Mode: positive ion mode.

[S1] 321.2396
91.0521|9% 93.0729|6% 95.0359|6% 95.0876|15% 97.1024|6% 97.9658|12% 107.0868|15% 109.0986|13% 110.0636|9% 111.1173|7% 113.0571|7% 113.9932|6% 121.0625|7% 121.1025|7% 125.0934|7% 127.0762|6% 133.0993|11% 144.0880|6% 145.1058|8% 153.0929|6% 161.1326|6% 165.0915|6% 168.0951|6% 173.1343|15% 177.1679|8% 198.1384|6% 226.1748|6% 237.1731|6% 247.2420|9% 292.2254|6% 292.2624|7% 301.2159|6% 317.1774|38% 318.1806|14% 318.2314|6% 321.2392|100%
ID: Losses from the precursor: C2H2O3 to 247.2420. Small ions: 127.0762 C7H11O2+, 111.1173 C8H15+. No formula scored well. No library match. Eluted at 618 s.

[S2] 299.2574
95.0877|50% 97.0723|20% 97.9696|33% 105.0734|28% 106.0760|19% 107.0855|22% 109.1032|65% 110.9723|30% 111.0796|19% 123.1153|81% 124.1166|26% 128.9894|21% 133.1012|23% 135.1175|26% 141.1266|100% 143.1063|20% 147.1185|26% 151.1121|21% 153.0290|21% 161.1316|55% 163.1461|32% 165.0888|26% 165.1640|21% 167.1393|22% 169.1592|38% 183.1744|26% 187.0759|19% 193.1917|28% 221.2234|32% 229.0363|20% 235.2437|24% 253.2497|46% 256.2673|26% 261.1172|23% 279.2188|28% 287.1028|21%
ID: Composition C18H35O3+; not identified further. Some main peaks are unassigned, so the spectrum may be mixed. Eluted at 624 s.

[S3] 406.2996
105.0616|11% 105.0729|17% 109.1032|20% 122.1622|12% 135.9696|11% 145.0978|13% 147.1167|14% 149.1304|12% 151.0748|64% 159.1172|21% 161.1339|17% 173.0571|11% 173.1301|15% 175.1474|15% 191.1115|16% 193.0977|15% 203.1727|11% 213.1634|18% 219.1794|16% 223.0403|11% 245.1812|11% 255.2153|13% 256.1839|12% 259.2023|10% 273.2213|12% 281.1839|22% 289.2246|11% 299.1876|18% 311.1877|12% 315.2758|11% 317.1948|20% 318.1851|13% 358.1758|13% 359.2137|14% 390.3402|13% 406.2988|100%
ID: Small ions: 159.1172 C12H15+, 147.1167 C11H15+. No formula scored well. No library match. Eluted at 639 s.

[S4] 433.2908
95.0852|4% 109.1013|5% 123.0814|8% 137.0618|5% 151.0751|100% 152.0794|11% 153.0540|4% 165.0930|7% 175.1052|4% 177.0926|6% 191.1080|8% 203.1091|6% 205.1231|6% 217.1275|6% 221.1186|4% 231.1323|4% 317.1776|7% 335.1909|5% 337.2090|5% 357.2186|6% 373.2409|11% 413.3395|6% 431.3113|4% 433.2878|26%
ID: Small ions: 123.0814 C8H11O+, 109.1013 C8H13+. No formula scored well. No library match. Eluted at 633 s.

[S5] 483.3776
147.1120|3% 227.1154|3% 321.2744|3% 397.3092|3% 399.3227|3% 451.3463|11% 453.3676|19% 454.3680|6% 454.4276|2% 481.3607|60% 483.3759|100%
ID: Losses from the precursor: CH2O to 453.3676. Formula candidates: C27H51N2O5+, score 0.33. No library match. Eluted at 654 s.

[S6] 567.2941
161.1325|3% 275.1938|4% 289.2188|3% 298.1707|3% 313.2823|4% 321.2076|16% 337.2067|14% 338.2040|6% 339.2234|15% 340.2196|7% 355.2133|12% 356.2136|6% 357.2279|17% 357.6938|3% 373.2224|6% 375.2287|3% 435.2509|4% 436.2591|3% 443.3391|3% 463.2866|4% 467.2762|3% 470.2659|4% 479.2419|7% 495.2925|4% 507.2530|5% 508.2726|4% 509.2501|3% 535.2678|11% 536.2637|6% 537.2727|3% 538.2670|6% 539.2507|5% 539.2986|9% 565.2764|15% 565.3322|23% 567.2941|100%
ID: Losses from the precursor: CH4O to 535.2678. Small ions: 161.1325 C12H17+. No formula scored well. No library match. Eluted at 613 s.

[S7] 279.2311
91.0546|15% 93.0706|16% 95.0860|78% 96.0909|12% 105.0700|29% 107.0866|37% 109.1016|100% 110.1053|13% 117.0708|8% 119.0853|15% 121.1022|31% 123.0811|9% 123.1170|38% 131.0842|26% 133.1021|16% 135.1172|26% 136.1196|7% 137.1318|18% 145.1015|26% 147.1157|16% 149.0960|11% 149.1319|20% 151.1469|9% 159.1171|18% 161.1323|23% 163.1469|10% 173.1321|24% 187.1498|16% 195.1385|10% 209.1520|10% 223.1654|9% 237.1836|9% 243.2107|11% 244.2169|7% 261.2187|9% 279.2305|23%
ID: A weak lead: FA 18:3, C18H30O2, [M+H]+. Eluted at 619 s.
Annotated peaks: 279.2305 = C18H31O2+ precursor; 243.2107 = C18H27+ (loss of 2 H2O); 237.1836 = C15H25O2+ (loss of C3H6); 195.1385 = C12H19O2+ (loss of C6H12); 161.1323 = C12H17+ (loss of C6H14O2); 149.1319 = C11H17+ (loss of C7H14O2); 149.0960 = C10H13O+ (loss of C8H18O); 145.1015 = C11H13+ (loss of C7H18O2); 137.1318 = C10H17+ (loss of C8H14O2); 135.1172 = C10H15+ (loss of C8H16O2); 133.1021 = C10H13+ (loss of C8H18O2); 123.1170 = C9H15+ (loss of C9H16O2); 123.0811 = C8H11O+ (loss of C10H20O); 121.1022 = C9H13+ (loss of C9H18O2); 119.0853 = C9H11+ (loss of C9H20O2); 117.0708 = C9H9+ (loss of C9H22O2); 109.1016 = C8H13+ (loss of C10H18O2); 105.0700 = C8H9+ (loss of C10H22O2); 95.0860 = C7H11+ (loss of C11H20O2); 93.0706 = C7H9+ (loss of C11H22O2); 91.0546 = C7H7+ (loss of C11H24O2)

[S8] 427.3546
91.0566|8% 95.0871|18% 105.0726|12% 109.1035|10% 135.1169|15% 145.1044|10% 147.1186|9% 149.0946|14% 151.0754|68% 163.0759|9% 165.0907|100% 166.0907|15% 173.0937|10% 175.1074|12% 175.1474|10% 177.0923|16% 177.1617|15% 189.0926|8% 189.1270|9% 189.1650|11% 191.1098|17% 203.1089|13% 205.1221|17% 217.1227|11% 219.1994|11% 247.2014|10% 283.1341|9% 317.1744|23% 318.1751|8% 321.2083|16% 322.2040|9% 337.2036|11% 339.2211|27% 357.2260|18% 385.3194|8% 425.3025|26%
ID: Best ion formula, uncertain: C29H47O2+. Some main peaks are unassigned, so the spectrum may be mixed. Eluted at 627 s.

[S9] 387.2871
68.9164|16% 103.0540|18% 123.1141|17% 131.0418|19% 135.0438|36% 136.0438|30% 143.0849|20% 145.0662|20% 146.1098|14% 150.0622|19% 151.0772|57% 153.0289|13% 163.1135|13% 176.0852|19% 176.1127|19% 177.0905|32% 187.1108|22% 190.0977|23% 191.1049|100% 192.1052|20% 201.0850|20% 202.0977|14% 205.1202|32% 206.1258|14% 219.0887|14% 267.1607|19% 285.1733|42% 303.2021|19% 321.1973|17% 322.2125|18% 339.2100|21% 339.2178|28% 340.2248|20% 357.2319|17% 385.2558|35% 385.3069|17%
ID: Best ion formula, uncertain: C25H39O3+. Some main peaks are unassigned, so the spectrum may be mixed. Eluted at 616 s.

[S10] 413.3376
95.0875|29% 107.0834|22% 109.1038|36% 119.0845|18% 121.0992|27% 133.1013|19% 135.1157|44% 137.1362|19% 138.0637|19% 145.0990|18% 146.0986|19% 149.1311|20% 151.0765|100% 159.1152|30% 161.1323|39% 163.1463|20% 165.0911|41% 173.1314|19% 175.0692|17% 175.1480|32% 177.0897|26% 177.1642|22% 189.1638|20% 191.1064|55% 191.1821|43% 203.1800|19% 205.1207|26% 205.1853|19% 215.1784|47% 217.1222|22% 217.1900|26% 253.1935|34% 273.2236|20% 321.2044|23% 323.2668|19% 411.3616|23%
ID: Best ion formula, uncertain: C28H45O2+. This ion alone may not settle the call. Eluted at 635 s.

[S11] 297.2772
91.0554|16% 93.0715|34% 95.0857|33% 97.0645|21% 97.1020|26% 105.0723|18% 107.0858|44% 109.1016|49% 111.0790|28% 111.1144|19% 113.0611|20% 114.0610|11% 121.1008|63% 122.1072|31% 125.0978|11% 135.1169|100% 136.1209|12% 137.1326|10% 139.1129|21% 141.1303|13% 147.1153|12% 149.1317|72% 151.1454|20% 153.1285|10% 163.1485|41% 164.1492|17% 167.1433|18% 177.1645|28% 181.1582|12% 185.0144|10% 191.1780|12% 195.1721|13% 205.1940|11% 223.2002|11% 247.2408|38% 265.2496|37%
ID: Likely the lipid FA 18:1 methyl ester (C19H36O2, [M+H]+). Eluted at 655 s.
Annotated peaks: 247.2408 = C18H31+ (loss of CH6O2); 181.1582 = C12H21O+ (loss of C7H16O); 167.1433 = C11H19O+ (loss of C8H18O); 163.1485 = C12H19+ (loss of C7H18O2); 149.1317 = C11H17+ (loss of C8H20O2); 137.1326 = C10H17+ (loss of C9H20O2); 135.1169 = C10H15+ (loss of C9H22O2); 121.1008 = C9H13+ (loss of C10H24O2); 109.1016 = C8H13+ (loss of C11H24O2); 107.0858 = C8H11+ (loss of C11H26O2); 97.1020 = C7H13+; 97.0645 = C6H9O+; 95.0857 = C7H11+

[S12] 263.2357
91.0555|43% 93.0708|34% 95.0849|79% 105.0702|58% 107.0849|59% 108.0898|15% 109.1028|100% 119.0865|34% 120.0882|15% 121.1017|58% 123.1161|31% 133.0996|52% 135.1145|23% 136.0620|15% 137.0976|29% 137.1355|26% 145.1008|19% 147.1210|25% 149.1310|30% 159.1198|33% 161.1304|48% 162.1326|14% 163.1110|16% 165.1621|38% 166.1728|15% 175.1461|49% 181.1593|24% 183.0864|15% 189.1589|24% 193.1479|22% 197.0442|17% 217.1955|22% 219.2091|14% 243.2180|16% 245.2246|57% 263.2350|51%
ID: Composition C18H31O+; not identified further. A better scan would help confirm this. Eluted at 650 s.

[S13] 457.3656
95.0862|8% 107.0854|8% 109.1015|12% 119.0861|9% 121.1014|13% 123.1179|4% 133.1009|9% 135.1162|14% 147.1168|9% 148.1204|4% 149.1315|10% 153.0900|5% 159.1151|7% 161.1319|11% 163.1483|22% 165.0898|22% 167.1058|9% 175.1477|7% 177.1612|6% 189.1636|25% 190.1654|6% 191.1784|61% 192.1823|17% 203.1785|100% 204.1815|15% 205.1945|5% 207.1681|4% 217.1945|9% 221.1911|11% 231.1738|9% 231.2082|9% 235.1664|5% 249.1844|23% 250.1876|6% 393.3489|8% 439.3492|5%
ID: Tentatively Oleanolic acid, CC1(C)CCC2(C(=O)O)CCC3(C)C(=CCC4C5(C)CCC(O)C(C)(C)C5CCC43C)C2C1 or a related isomer (C30H48O3, [M+H]+). Likely class: Prenol lipids. Eluted at 613 s.
Candidates for C30H48O3 [M+H]+, with the chance of each: Oleanolic acid, CC1(C)CCC2(C(=O)O)CCC3(C)C(=CCC4C5(C)CCC(O)C(C)(C)C5CCC43C)C2C1, p=0.21; Ursolic acid, CC1CCC2(C(=O)O)CCC3(C)C(=CCC4C5(C)CCC(O)C(C)(C)C5CCC43C)C2C1C, p=0.12; Katonic acid, CC1(C(=O)O)CCC2(C)CCC3(C)C(=CCC4C5(C)CCC(O)C(C)(C)C5CCC43C)C2C1, p=0.07; Ursolic acid (Malol), CC1CC(C(=O)O)C2CCC3(C)C(=CCC4C5(C)CCC(O)C(C)(C)C5CCC43C)C2C1C, p=0.05; Oleanolic Acid (Caryophyllin), CC1(C)CC(C(=O)O)C2CCC3(C)C(=CCC4C5(C)CCC(O)C(C)(C)C5CCC43C)C2C1, p=0.05; none of these, p=0.50
Annotated peaks: 249.1844 = C16H25O2+; 231.1738 = C16H23O+; 221.1911 = C15H25O+; 217.1945 = C16H25+; 205.1945 = C15H25+; 203.1785 = C15H23+; 191.1784 = C14H23+; 189.1636 = C14H21+; 175.1477 = C13H19+; 167.1058 = C10H15O2+; 163.1483 = C12H19+; 161.1319 = C12H17+; 149.1315 = C11H17+; 147.1168 = C11H15+; 135.1162 = C10H15+; 133.1009 = C10H13+; 123.1179 = C9H15+; 121.1014 = C9H13+; 119.0861 = C9H11+; 109.1015 = C8H13+; 107.0854 = C8H11+; 95.0862 = C7H11+

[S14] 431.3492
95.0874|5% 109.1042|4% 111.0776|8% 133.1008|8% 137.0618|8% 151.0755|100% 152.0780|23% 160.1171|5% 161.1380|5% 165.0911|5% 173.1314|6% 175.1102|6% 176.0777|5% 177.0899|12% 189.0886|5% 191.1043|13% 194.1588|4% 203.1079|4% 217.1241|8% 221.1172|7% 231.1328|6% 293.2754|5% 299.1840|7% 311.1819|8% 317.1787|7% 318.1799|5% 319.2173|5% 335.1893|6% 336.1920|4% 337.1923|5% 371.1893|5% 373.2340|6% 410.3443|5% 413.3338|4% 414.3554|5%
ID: Best ion formula, uncertain: C28H47O3+. Eluted at 635 s.
Annotated peaks: 221.1172 = C13H17O3+; 203.1079 = C13H15O2+; 177.0899 = C11H13O2+; 173.1314 = C13H17+; 165.0911 = C10H13O2+; 151.0755 = C9H11O2+; 133.1008 = C10H13+

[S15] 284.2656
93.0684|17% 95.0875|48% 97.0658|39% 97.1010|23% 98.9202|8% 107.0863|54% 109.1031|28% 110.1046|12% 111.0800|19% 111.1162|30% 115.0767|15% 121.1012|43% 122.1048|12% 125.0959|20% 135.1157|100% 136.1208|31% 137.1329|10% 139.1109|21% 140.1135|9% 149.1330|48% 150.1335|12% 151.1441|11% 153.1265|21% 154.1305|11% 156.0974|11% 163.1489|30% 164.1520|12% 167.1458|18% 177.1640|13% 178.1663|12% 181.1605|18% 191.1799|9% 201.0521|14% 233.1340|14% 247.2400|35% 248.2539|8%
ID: Best ion formula, uncertain: C18H35O2+. The selected precursor is its M+1 isotope peak. Eluted at 628 s.

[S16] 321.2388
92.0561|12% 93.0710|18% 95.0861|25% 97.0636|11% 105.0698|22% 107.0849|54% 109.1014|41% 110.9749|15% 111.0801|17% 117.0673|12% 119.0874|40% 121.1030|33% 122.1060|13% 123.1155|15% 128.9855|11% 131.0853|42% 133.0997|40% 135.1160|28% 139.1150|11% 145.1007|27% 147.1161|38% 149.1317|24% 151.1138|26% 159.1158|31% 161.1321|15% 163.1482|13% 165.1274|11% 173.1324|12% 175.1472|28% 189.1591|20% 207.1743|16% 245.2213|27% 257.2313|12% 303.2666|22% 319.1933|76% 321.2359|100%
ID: Small ions: 109.1014 C8H13+, 107.0849 C8H11+, 105.0698 C8H9+, 95.0861 C7H11+. No formula scored well. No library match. Eluted at 650 s.

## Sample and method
Sample origin: Homo sapiens
Acquired on: maXis
This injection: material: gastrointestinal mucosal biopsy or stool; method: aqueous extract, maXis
Project: Human dataset
